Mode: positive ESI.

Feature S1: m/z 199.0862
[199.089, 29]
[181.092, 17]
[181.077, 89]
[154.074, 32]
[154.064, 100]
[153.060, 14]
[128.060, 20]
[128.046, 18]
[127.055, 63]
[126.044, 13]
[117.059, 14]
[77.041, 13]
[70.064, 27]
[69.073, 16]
C12H11N2O+; most likely C12H10N2O as [M+H]+. No structure assigned. tR 7.1 min.

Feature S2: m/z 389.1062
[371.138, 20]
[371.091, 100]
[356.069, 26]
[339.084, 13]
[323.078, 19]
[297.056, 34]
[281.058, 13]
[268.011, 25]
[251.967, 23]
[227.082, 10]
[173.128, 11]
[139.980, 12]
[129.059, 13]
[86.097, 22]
Low-mass fragments fit 86.097 C5H12N+. Possible markers: 86.097 (leucine or isoleucine immonium). No confident formula. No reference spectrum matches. tR 7.1 min.

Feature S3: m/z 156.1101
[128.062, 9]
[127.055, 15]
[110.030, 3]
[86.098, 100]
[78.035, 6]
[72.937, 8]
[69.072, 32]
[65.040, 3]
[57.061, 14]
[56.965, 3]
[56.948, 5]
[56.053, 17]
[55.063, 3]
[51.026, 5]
Low-mass fragments fit 86.098 C5H12N+. Possible markers: 86.098 (leucine or isoleucine immonium). No confident formula. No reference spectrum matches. tR 7.1 min.

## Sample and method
Source given for the study: vinegar
MS platform: Agilent 5977B,  TripleTOF5600
Material: commercial vinegar
Dataset: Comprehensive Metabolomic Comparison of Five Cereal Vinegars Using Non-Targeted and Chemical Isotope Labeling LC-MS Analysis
